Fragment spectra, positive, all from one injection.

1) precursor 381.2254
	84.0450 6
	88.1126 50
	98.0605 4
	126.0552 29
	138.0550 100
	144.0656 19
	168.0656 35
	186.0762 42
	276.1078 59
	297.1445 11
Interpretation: Fragments with one fitting formula: 144.0656 C6H10NO3+, 126.0552 C6H8NO2+, 88.1126 C5H14N+, 84.0450 C4H6NO+. No formula scored well. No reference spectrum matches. Observed at 0.5 min.

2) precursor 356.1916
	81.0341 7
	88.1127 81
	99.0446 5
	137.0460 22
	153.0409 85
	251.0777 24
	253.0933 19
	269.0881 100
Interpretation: Fragments with one fitting formula: 137.0460 C5H5N4O+, 88.1127 C5H14N+, 81.0341 C5H5O+. No formula scored well. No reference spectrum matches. Observed at 0.5 min.

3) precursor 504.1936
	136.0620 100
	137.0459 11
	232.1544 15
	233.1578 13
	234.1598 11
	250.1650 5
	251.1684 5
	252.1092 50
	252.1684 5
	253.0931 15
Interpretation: Tentative composition C18H34NO15+. A better scan would help confirm this. Some main peaks are unassigned, so the spectrum may be mixed. Observed at 0.5 min.

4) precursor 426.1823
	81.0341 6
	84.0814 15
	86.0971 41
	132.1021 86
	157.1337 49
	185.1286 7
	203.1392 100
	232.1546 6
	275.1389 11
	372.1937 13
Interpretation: Fragments with one fitting formula: 132.1021 C6H14NO2+, 86.0971 C5H12N+, 84.0814 C5H10N+, 81.0341 C5H5O+. No formula scored well. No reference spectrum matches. Observed at 0.7 min.

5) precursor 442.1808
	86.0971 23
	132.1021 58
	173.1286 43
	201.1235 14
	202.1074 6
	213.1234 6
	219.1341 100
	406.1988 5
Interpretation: Fragments with one fitting formula: 132.1021 C6H14NO2+, 86.0971 C5H12N+. Candidate ion formulas, none certain: C23H28N3O4S+ (score 0.10, explains 94%). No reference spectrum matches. Observed at 0.7 min.

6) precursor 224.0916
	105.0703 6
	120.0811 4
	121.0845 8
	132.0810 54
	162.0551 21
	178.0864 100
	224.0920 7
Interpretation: Tentatively 2-(carboxymethylamino)-3-phenylpropanoic acid, O=C(O)CNC(Cc1ccccc1)C(=O)O (C11H13NO4, [M+H]+). Class: Carboxylic acids and derivatives. Observed at 1.0 min.
Candidates for C11H13NO4 [M+H]+, with the chance of each: 2-(carboxymethylamino)-3-phenylpropanoic acid, O=C(O)CNC(Cc1ccccc1)C(=O)O: 0.51 | none of these: 0.49
Assigned peaks: 224.0920: precursor | 178.0864: C10H12NO2+ (loss of CH2O2) | 162.0551: C9H8NO2+ (loss of C2H6O2) | 132.0810: C9H10N+ (loss of C2H4O4) | 120.0811: C8H10N+ (loss of C3H4O4) | 105.0703: C8H9+ (loss of C3H5NO4)

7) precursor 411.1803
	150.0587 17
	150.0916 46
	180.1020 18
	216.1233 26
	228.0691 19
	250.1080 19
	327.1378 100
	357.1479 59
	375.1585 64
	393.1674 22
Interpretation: Tentative composition C16H31N2O8S+. Observed at 1.1 min.
Assigned peaks: 375.1585: C16H27N2O6S+ (loss of 2 H2O) | 357.1479: C16H25N2O5S+ (loss of 3 H2O) | 327.1378: C15H23N2O4S+ (loss of CH8O4) | 250.1080: C13H16NO4+ (loss of C3H15NO4S) | 216.1233: C10H18NO4+ (loss of C6H13NO4S) | 180.1020: C10H14NO2+ | 150.0916: C9H12NO+ | 150.0587: C5H12NO2S+

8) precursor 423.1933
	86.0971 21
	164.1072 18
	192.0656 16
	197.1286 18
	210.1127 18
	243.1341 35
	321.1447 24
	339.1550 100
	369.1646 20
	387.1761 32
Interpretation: Fragments with one fitting formula: 164.1072 C10H14NO+, 86.0971 C5H12N+. No formula scored well. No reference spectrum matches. Observed at 1.3 min.

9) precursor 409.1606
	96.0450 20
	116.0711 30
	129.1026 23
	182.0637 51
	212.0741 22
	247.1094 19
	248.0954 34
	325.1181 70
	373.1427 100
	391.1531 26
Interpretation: Mass differences fit C6H10O5 to 247.1094. Fragments with one fitting formula: 129.1026 C6H13N2O+, 116.0711 C5H10NO2+, 96.0450 C5H6NO+. No formula scored well. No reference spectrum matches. Observed at 1.3 min.

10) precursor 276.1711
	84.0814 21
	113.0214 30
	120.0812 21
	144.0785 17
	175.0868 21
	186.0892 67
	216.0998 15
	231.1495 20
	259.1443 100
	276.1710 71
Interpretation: Tentative composition C15H22N3O2+. Observed at 1.4 min.
Assigned peaks: 276.1710: precursor | 259.1443: C15H19N2O2+ (loss of NH3) | 231.1495: C14H19N2O+ (loss of CH3NO) | 175.0868: C10H11N2O+ (loss of C5H11NO) | 120.0812: C8H10N+ (loss of C7H12N2O2) | 113.0214: C3H3N3O2+• | 84.0814: C5H10N+ (loss of C10H12N2O2)

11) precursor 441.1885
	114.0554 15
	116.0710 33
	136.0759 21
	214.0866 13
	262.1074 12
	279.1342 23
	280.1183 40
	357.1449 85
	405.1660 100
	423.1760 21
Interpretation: C20H29N2O9+; most likely C20H28N2O9 as [M+H]+. No structure assigned. Observed at 1.4 min.
Candidates for C20H28N2O9 [M+H]+, with the chance of each: O=C(CNC(Cc1ccc(O)cc1)C(=O)N1CCCC1C(=O)O)C(O)C(O)C(O)CO (in silico): 0.09 | O=C(O)C1CCCN1C(=O)C(Cc1ccc(O)cc1)NCC1(O)OC(CO)C(O)C1O (in silico): 0.05 | none of these: 0.86
Assigned peaks: 423.1760: C20H27N2O8+ (loss of H2O) | 405.1660: C20H25N2O7+ (loss of 2 H2O) | 357.1449: C19H21N2O5+ (loss of CH8O4) | 280.1183: C14H18NO5+ (loss of C6H11NO4) | 279.1342: C14H19N2O4+ (loss of C6H10O5) | 262.1074: C14H16NO4+ (loss of C6H13NO5) | 214.0866: C13H12NO2+ | 136.0759: C8H10NO+ | 116.0710: C5H10NO2+ | 114.0554: C5H8NO2+

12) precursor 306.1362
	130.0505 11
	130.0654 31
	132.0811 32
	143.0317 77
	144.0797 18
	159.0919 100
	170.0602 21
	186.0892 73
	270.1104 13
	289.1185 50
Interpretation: Fragments with one fitting formula: 159.0919 C10H11N2+, 132.0811 C9H10N+, 130.0654 C9H8N+, 130.0505 C5H8NO3+. No formula scored well. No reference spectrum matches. Observed at 1.5 min.

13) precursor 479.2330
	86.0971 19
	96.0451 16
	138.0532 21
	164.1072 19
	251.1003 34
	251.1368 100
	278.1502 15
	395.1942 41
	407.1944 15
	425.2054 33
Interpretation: Fragments with one fitting formula: 96.0451 C5H6NO+, 86.0971 C5H12N+. No formula scored well. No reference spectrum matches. Observed at 1.5 min.

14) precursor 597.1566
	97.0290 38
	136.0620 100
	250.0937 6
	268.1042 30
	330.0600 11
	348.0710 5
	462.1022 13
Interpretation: Tentatively Nc1ncnc2c1ncn2C1OC(COP(=O)(O)OC2C(CO)OC(n3cnc4c(N)ncnc43)C2O)C(O)C1O or a related isomer (C20H25N10O10P, [M+H]+). Class: Purine nucleotides. Observed at 1.9 min.
Candidates for C20H25N10O10P [M+H]+, with the chance of each: Nc1ncnc2c1ncn2C1OC(COP(=O)(O)OC2C(CO)OC(n3cnc4c(N)ncnc43)C2O)C(O)C1O: 0.32 | Nc1ncnc2c1ncn2C1OC(COP(=O)(O)OC2C(O)C(CO)OC2n2cnc3c(N)ncnc32)C(O)C1O: 0.10 | Nc1ncnc2c1ncn2C1OC(COP(=O)(O)OCC2OC(n3cnc4c(N)ncnc43)C(O)C2O)C(O)C1O: 0.04 | COC1OC(n2cnc3c(N)ncnc32)C(O)C1OP(=O)(O)OCC1OC(n2cnc3c(N)ncnc32)C(O)C1O: 0.04 | none of these: 0.50
Assigned peaks: 136.0620: C5H6N5+ | 97.0290: C5H5O2+

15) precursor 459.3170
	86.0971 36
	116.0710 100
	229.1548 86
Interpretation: Fragments with one fitting formula: 116.0710 C5H10NO2+, 86.0971 C5H12N+. Candidate ion formulas, none certain: C22H43N4O6+ (score 0.14, explains 92%). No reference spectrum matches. Observed at 2.2 min.

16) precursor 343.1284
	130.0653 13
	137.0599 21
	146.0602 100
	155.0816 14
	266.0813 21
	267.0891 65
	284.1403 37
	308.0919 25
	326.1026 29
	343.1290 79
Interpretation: Likely calcium adduct ion: CaC12H26NO6Na+. Observed at 2.2 min.

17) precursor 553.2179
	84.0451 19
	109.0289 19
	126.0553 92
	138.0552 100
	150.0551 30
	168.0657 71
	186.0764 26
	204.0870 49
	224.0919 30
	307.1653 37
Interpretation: Fragments with one fitting formula: 138.0552 C7H8NO2+, 126.0553 C6H8NO2+, 109.0289 C6H5O2+, 84.0451 C4H6NO+. Candidate ion formulas, none certain: C29H33N2O9+ (score 0.21, explains 97%). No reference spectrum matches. Observed at 2.2 min.

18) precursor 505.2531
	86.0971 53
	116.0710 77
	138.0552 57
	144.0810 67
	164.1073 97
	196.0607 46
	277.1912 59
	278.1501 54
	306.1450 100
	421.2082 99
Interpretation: Tentative composition C21H37N4O10+. Observed at 2.3 min.
Assigned peaks: 278.1501: C14H20N3O3+ | 277.1912: C16H25N2O2+ | 196.0607: C9H10NO4+ | 164.1073: C10H14NO+ | 144.0810: C10H10N+ | 138.0552: C7H8NO2+ | 116.0710: C5H10NO2+ | 86.0971: C5H12N+

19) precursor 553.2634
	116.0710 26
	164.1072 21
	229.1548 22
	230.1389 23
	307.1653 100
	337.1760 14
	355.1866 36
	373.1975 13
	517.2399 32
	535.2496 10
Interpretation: Fragments with one fitting formula: 116.0710 C5H10NO2+. Candidate ion formulas, none certain: C30H35F2N4O4+ (score 0.12, explains 96%). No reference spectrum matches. Observed at 2.5 min.

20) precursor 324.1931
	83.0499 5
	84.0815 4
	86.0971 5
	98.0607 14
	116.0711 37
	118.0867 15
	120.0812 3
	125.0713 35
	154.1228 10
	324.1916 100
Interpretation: Fragments with one fitting formula: 154.1228 C9H16NO+, 125.0713 C6H9N2O+, 120.0812 C8H10N+, 118.0867 C5H12NO2+, 116.0711 C5H10NO2+, 98.0607 C5H8NO+, 86.0971 C5H12N+, 84.0815 C5H10N+, 83.0499 C5H7O+. Candidate ion formulas, none certain: C16H26N3O4+ (score 0.31, explains 95%). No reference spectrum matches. Observed at 2.7 min.

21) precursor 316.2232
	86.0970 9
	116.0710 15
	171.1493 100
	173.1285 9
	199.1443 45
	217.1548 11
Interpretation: [M+H]+ of C15H29N3O4; probably CC(C)C(N)C(=O)NC(C(=O)NC(C(=O)O)C(C)C)C(C)C or a near isomer. Observed at 2.8 min.
Candidates for C15H29N3O4 [M+H]+, with the chance of each: CC(C)C(N)C(=O)NC(C(=O)NC(C(=O)O)C(C)C)C(C)C: 0.71 | none of these: 0.29
Assigned peaks: 217.1548: C10H21N2O3+ (loss of C5H9NO) | 199.1443: C10H19N2O2+ (loss of C5H11NO2) | 173.1285: C8H17N2O2+ (loss of C7H13NO2) | 171.1493: C9H19N2O+ (loss of C6H11NO3) | 116.0710: C5H10NO2+ | 86.0970: C5H12N+

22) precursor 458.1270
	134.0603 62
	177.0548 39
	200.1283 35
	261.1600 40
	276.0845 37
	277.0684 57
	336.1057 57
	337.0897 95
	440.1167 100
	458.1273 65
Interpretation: C17H25NNaO12+; most likely C17H25NO12 as [M+Na]+. No structure assigned. Another ion of the same compound would help confirm this. Observed at 2.8 min.
Assigned peaks: 458.1273: precursor | 440.1167: C17H23NNaO11+ (loss of H2O) | 337.0897: C14H18NaO8+ (loss of C3H7NO4) | 336.1057: C14H19NNaO7+ (loss of C3H6O5) | 277.0684: C12H14NaO6+ (loss of C5H11NO6) | 276.0845: C12H15NNaO5+ (loss of C5H10O7) | 200.1283: C10H18NO3+ | 177.0548: C10H9O3+ | 134.0603: C8H8NO+

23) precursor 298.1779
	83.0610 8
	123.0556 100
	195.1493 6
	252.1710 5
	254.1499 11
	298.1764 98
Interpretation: C14H24N3O4+; most likely C14H23N3O4 as [M+H]+. No structure assigned. Observed at 3.2 min.
Assigned peaks: 298.1764: precursor | 254.1499: C12H20N3O3+ (loss of C2H4O) | 252.1710: C13H22N3O2+ (loss of CH2O2) | 195.1493: C11H19N2O+ (loss of C3H5NO3) | 123.0556: C6H7N2O+ (loss of C8H17NO3) | 83.0610: C4H7N2+

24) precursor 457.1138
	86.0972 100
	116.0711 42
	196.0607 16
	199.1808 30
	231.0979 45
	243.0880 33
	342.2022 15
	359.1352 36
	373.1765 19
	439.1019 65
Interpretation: Tentatively flavin mononucleotide, Cc1cc2nc3c(O)nc(=O)nc-3n(CC(O)C(O)C(O)COP(=O)(O)O)c2cc1C or a related isomer (C17H21N4O9P, [M+H]+). Observed at 3.2 min.
Candidates for C17H21N4O9P [M+H]+, with the chance of each: flavin mononucleotide, Cc1cc2nc3c(O)nc(=O)nc-3n(CC(O)C(O)C(O)COP(=O)(O)O)c2cc1C: 0.35 | Cc1cc2nc3c(=O)[nH]c(=O)nc-3n(CC(O)C(OP(=O)(O)O)C(O)CO)c2cc1C: 0.08 | Cc1ccc2c(nc3c(=O)[nH]c(=O)nc-3n2CC(O)C(O)C(O)COP(=O)(O)O)c1C: 0.04 | Cc1cc2nc3c(=O)[nH]c(=O)nc-3n(CC(O)C(O)C(CO)OP(=O)(O)O)c2cc1C: 0.04 | none of these: 0.49
Assigned peaks: 439.1019: C17H20N4O8P+ (loss of H2O) | 359.1352: C17H19N4O5+ (loss of H3PO4) | 231.0979: C9H15N2O5+ | 196.0607: C9H10NO4+ | 116.0711: C5H10NO2+ | 86.0972: C5H12N+

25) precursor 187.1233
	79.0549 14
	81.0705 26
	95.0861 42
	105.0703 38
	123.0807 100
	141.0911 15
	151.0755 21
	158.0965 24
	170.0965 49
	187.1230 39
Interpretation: Tentative composition C12H15N2+. This spectrum alone may not be enough to confirm it. Observed at 3.4 min.
Candidates for C12H14N2 [M+H]+, with the chance of each: Tetrahydroharman, CC1NCCc2c1[nH]c1ccccc21: 0.22 | 1-methyl-2,3,4,5-tetrahydro-1H-pyrido[4,3-b]indole, CC1NCCc2[nH]c3ccccc3c21: 0.04 | none of these: 0.74
Assigned peaks: 187.1230: precursor | 170.0965: C12H12N+ (loss of NH3) | 158.0965: C11H12N+ (loss of CH3N) | 105.0703: C8H9+ (loss of C4H6N2) | 95.0861: C7H11+ (loss of C5H4N2) | 81.0705: C6H9+ (loss of C6H6N2) | 79.0549: C6H7+ (loss of C6H8N2)

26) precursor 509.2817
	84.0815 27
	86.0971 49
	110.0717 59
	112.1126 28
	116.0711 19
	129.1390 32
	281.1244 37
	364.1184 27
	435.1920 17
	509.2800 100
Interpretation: Fragments with one fitting formula: 129.1390 C7H17N2+, 116.0711 C5H10NO2+, 112.1126 C7H14N+, 86.0971 C5H12N+, 84.0815 C5H10N+. No formula scored well. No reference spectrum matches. Observed at 3.4 min.

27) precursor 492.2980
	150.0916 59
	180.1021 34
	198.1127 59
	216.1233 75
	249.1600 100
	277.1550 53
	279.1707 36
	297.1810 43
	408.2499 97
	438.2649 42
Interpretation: Fragments with one fitting formula: 150.0916 C9H12NO+. No formula scored well. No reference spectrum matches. Observed at 3.4 min.

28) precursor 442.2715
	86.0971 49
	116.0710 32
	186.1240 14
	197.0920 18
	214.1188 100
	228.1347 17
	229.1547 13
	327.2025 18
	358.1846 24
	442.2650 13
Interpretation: Fragments with one fitting formula: 116.0710 C5H10NO2+, 86.0971 C5H12N+. No formula scored well. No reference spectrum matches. Observed at 3.6 min.

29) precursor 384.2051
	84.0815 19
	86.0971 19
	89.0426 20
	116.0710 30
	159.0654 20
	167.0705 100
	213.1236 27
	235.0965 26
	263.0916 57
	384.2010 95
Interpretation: Fragments with one fitting formula: 116.0710 C5H10NO2+, 86.0971 C5H12N+, 84.0815 C5H10N+. Candidate ion formulas, none certain: C18H31N3O4P+ (score 0.08, explains 84%). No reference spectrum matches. Observed at 3.6 min.

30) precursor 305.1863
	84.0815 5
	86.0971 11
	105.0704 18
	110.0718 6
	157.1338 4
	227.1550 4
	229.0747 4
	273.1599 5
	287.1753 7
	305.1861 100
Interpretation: Mass differences fit H2O to 287.1753, CH4O to 273.1599. Candidate ion formulas, none certain: C17H25N2O3+ (score 0.88, explains 73%). The first would be C17H24N2O3 as [M+H]+. Under C17H25N2O3+: assigned ions: 287.1753 C17H23N2O2+, 273.1599 C16H21N2O2+, 227.1550 C15H19N2+, 157.1338 C8H17N2O+, 105.0704 C8H9+, 86.0971 C5H12N+, 84.0815 C5H10N+. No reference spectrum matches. Observed at 3.7 min.

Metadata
Organism: Mus musculus
Mass spectrometer: Q Exactive
Preparation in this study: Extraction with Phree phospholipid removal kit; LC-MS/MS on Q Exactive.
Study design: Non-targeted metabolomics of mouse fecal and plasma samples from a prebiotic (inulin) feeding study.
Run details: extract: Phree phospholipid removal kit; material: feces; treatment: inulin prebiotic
Title: Plasma and Fecal Samples
